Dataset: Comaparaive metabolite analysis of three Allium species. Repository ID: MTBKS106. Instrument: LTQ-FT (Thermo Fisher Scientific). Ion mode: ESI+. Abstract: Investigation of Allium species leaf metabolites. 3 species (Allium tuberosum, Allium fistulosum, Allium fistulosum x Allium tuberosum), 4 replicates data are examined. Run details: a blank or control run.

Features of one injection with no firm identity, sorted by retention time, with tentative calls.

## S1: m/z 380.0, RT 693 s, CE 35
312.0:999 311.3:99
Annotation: Reads as inorganic or metal-containing ion. This scan alone may not settle the call.

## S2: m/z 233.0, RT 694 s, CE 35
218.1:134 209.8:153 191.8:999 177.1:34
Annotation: Reads as inorganic or metal-containing ion. This scan alone may not settle the call.

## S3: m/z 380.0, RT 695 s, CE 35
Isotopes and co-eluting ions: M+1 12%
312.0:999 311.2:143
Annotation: Reads as inorganic or metal-containing ion. This scan alone may not settle the call.

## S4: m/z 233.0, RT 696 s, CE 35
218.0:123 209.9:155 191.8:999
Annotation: Reads as inorganic or metal-containing ion.

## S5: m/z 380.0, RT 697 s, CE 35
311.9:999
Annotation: Reads as inorganic or metal-containing ion. This scan alone may not settle the call.

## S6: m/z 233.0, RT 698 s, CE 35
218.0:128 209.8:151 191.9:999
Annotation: Reads as inorganic or metal-containing ion.

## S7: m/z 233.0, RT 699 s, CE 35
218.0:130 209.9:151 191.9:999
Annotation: Reads as inorganic or metal-containing ion.

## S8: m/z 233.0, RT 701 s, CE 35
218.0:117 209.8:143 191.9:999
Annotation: Reads as inorganic or metal-containing ion.

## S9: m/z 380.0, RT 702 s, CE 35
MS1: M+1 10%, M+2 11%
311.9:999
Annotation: Reads as inorganic or metal-containing ion. This scan alone may not settle the call.

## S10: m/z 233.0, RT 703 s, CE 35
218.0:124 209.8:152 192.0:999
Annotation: Reads as inorganic or metal-containing ion.

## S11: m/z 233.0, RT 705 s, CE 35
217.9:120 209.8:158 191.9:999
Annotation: Reads as inorganic or metal-containing ion.

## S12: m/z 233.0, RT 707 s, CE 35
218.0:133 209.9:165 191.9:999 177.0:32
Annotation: Reads as inorganic or metal-containing ion. This scan alone may not settle the call.

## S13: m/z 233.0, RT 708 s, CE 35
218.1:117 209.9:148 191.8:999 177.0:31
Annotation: Reads as inorganic or metal-containing ion.

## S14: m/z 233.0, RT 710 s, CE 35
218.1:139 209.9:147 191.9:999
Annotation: Reads as inorganic or metal-containing ion.

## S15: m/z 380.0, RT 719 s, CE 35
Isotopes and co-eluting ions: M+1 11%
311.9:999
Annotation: Reads as inorganic or metal-containing ion. This scan alone may not settle the call.

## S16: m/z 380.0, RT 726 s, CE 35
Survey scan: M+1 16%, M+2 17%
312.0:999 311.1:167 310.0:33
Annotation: Reads as inorganic or metal-containing ion.

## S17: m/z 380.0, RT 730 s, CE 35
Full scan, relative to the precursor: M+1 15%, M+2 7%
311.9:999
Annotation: Reads as inorganic or metal-containing ion. This scan alone may not settle the call.

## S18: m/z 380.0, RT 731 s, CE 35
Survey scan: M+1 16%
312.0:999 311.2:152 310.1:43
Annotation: Reads as inorganic or metal-containing ion. This scan alone may not settle the call.

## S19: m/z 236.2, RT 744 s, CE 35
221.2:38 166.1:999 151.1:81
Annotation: Best ion formula, uncertain: C14H22NO2+. The spectrum may be mixed.

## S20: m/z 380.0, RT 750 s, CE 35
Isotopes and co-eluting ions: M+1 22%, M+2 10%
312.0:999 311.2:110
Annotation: Reads as inorganic or metal-containing ion. This scan alone may not settle the call.

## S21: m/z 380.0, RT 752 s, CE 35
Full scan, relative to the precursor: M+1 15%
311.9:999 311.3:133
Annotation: Reads as inorganic or metal-containing ion. This scan alone may not settle the call.

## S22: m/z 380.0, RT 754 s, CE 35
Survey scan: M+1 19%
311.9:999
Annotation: Reads as inorganic or metal-containing ion. This scan alone may not settle the call.

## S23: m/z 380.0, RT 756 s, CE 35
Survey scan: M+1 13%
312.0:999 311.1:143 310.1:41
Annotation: Reads as inorganic or metal-containing ion. This scan alone may not settle the call.

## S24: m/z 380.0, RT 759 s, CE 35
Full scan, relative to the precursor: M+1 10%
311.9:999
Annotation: Reads as inorganic or metal-containing ion. This scan alone may not settle the call.

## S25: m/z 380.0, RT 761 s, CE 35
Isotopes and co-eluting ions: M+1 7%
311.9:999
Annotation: Reads as inorganic or metal-containing ion. This scan alone may not settle the call.
